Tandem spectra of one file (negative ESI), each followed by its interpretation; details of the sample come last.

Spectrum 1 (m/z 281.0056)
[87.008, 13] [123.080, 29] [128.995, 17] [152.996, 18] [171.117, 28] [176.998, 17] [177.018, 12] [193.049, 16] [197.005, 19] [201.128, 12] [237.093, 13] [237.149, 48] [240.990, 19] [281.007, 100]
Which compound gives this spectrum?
Not annotated. The spectrum may be mixed. Observed at 5.5 min. Energy setting: 40.

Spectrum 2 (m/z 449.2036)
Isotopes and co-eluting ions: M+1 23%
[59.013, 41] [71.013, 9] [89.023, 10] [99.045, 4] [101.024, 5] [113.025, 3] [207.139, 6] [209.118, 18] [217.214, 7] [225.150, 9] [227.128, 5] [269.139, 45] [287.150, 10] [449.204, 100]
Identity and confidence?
Neutral losses: C6H12O6 to 269.139. Observed at 5.6 min. Energy setting: 40.

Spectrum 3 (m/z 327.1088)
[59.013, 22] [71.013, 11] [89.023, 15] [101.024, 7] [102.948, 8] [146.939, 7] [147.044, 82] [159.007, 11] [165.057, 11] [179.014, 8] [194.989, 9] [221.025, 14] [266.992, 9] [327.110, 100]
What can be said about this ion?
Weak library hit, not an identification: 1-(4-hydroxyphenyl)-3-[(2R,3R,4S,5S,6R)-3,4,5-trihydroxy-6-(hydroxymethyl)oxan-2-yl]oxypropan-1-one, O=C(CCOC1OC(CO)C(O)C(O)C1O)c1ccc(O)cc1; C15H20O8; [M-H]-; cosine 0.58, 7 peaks. Neutral losses: C6H12O6 to 147.044. The spectrum may be mixed. Observed at 5.5 min. Energy setting: 40.

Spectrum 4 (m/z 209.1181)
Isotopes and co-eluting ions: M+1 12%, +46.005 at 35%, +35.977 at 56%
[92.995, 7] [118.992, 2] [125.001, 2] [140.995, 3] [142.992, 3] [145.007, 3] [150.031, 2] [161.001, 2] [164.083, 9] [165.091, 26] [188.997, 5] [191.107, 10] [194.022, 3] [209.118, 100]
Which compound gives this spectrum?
Likely formula C12H18O3 ([M-H]-, ion C12H17O3-). Observed at 5.6 min. Energy setting: 40.
Peak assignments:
- m/z 209.118 C12H17O3- (precursor)
- m/z 191.107 C12H15O2- loss of H2O
- m/z 165.091 C10H13O2- loss of C2H4O
- m/z 164.083 C10H12O2-•

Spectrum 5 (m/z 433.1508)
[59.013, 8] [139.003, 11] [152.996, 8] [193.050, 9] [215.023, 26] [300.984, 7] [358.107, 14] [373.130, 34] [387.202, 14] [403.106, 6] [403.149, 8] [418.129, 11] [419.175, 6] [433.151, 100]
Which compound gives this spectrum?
Not annotated. The spectrum may be mixed. Observed at 5.5 min. Energy setting: 40.

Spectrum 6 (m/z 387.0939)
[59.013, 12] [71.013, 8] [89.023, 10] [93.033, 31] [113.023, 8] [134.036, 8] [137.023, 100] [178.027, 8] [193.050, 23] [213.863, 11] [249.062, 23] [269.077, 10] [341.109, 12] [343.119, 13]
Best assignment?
Composition C16H19O11-; not identified further. This scan alone may not settle the call. The spectrum may be mixed. Observed at 5.5 min. Energy setting: 40.
Peak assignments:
- m/z 193.050 C10H9O4- loss of C6H10O7
- m/z 137.023 C7H5O3-
- m/z 113.023 C5H5O3-
- m/z 93.033 C6H5O-
- m/z 89.023 C3H5O3-
- m/z 71.013 C3H3O2-
- m/z 59.013 C2H3O2-

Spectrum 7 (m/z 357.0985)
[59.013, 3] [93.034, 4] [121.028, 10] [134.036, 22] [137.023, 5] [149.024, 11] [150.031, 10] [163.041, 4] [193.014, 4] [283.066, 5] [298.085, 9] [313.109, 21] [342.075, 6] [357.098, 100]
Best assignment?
No confident match or formula. The spectrum may be mixed. Observed at 5.6 min. Energy setting: 40.

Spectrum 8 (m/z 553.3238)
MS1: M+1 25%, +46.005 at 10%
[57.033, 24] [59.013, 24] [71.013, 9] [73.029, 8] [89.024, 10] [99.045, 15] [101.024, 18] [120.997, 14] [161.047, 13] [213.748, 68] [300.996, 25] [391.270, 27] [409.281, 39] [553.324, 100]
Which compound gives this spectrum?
No annotation. Observed at 5.5 min. Energy setting: 40.

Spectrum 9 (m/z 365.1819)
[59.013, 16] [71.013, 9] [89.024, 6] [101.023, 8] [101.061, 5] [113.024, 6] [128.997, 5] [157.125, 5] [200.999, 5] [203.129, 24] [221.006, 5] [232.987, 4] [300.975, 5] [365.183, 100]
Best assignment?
Neutral losses: C6H10O5 to 203.129. The spectrum may be mixed. Observed at 5.5 min. Energy setting: 40.

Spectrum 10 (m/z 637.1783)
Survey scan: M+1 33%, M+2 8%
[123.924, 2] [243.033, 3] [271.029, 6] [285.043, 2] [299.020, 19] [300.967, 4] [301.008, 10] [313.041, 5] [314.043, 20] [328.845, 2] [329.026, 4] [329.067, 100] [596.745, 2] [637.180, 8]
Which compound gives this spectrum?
Ion formula probably C29H33O16-. Another ion of the same compound would help confirm this. Observed at 5.5 min. Energy setting: 40.

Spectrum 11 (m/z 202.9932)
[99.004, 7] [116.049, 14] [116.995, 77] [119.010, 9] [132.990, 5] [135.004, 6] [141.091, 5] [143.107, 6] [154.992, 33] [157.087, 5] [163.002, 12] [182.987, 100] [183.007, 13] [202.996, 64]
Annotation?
No confident match or formula. The spectrum may be mixed. Observed at 5.6 min. Energy setting: 40.

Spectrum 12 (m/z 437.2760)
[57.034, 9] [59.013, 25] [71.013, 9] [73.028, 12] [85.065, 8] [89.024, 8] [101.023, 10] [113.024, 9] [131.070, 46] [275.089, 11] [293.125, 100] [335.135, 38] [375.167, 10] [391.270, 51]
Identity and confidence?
Not annotated. The spectrum may be mixed. Observed at 5.5 min. Energy setting: 40.

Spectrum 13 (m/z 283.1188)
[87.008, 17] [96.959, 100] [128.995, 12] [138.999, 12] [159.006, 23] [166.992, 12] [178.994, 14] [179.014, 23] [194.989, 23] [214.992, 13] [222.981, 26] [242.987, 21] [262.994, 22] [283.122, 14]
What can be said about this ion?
Ion formula probably C14H19O6-. This scan alone may not settle the call. Much of the strong signal is not assigned to this ion. The spectrum may be mixed. Observed at 5.5 min. Energy setting: 40.

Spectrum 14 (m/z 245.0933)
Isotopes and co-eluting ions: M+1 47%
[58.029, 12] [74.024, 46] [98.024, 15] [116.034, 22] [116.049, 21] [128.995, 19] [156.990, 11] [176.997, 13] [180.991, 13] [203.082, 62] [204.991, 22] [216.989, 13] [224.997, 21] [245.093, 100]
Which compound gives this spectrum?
Neutral losses: C2H2O to 203.082, C5H7NO3 to 116.049. Observed at 5.5 min. Energy setting: 40.

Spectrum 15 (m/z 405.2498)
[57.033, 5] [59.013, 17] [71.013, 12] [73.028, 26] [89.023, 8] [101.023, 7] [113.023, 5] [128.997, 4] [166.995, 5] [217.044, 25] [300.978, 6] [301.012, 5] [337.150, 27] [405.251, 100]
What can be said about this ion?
Unknown. The spectrum may be mixed. Observed at 5.5 min. Energy setting: 40.

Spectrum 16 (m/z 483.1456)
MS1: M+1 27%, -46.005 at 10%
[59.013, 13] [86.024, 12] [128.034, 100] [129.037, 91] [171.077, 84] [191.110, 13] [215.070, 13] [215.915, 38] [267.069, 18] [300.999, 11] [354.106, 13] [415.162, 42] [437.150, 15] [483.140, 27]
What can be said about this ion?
Unassigned. Observed at 5.5 min. Energy setting: 40.

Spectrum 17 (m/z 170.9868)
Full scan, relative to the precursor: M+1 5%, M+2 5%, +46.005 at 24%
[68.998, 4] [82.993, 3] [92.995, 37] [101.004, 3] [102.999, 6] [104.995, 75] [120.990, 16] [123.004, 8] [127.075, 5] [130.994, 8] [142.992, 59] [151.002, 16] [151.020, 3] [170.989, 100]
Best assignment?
Neutral losses: CO to 142.992. Observed at 5.5 min. Energy setting: 40.

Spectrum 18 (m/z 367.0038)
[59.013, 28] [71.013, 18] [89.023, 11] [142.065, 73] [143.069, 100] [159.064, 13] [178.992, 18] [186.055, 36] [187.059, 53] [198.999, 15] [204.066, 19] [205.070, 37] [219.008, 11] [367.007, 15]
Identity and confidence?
Candidate ion formulas, none certain: C9H13N4O6P2S- 0.12. The spectrum may be mixed. Observed at 5.5 min. Energy setting: 40.

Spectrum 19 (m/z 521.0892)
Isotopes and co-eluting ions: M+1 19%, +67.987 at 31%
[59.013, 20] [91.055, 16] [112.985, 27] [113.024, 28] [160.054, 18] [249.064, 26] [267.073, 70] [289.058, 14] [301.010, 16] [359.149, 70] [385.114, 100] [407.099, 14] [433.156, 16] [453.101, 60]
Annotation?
No confident match or formula. Observed at 5.5 min. Energy setting: 40.

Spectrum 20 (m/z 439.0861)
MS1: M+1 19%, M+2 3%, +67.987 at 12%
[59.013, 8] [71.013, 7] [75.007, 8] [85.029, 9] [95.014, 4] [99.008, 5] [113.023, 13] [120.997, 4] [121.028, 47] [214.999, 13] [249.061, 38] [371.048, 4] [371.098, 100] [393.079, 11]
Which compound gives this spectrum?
Composition C17H20NaO12-; not identified further. Another ion of the same compound would help confirm this. Observed at 5.5 min. Energy setting: 40.

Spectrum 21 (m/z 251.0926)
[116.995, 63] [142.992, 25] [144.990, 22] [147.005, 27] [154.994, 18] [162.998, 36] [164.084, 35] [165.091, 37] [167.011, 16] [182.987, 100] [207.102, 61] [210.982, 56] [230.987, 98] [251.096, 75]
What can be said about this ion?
Ion formula probably C13H15O5-. The spectrum may be mixed. Observed at 5.5 min. Energy setting: 40.

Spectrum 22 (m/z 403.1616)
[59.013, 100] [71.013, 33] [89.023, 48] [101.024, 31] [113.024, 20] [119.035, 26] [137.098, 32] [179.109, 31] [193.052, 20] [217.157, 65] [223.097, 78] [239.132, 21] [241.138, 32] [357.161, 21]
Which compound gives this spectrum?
Composition C18H27O10-; not identified further. The spectrum may be mixed. Observed at 5.5 min. Energy setting: 40.

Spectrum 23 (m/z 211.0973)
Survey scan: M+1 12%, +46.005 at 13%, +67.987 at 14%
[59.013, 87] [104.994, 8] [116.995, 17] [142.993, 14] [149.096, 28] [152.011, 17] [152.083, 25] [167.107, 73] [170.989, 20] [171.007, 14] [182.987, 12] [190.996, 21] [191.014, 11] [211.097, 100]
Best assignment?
Neutral losses: CO2 to 167.107. Observed at 5.5 min. Energy setting: 40.

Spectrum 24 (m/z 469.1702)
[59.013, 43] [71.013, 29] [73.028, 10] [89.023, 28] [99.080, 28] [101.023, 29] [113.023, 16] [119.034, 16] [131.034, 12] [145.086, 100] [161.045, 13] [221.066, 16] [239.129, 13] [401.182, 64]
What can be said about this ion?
Unassigned. The spectrum may be mixed. Observed at 5.5 min. Energy setting: 40.

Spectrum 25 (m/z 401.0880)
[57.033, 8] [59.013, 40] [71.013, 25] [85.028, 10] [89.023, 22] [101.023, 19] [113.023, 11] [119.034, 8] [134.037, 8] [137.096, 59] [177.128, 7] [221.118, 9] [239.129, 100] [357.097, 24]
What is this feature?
Likely formula C20H18O9 ([M-H]-, ion C20H17O9-). The spectrum may be mixed. Observed at 5.6 min. Energy setting: 40.

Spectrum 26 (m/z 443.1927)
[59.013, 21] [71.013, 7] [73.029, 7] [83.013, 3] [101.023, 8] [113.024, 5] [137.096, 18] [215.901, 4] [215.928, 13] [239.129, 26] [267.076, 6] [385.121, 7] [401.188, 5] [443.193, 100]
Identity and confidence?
No confident match or formula. The spectrum may be mixed. Observed at 5.5 min. Energy setting: 40.

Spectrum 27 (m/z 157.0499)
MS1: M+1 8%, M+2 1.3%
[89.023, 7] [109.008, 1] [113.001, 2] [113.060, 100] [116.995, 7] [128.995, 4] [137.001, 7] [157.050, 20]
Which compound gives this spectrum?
Likely formula C7H10O4 ([M-H]-, ion C7H9O4-). Observed at 5.5 min. Energy setting: 40.
Peak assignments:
- m/z 157.050 C7H9O4- (precursor)
- m/z 113.060 C6H9O2- loss of CO2
- m/z 89.023 C3H5O3- loss of C4H4O

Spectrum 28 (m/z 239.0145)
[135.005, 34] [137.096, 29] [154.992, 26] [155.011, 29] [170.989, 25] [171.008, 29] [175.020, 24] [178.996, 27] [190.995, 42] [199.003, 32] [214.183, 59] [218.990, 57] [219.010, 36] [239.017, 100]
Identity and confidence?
No confident match or formula. The spectrum may be mixed. Observed at 5.5 min. Energy setting: 40.

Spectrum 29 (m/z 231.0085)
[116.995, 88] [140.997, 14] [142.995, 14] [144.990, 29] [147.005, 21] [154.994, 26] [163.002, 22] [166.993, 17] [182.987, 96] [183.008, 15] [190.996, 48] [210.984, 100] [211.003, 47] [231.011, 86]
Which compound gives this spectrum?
Ion formula probably C7H4F5O3-. Another ion of the same compound would help confirm this. The spectrum may be mixed. Observed at 5.6 min. Energy setting: 40.

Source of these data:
Species: Triticum aestivum
Mass spectrometer: Thermo Q Exactive HF-X Orbitrap
Material: grain
Strain: Zhengmai 7698
Method: negative polarity, C18
Extract: 80% methanol
Run details: sample source: wheat grains; chromatography: Reversed phase; Thermo Hypersil GOLD C18 (100 x 2.1mm, 1.9um)
Title: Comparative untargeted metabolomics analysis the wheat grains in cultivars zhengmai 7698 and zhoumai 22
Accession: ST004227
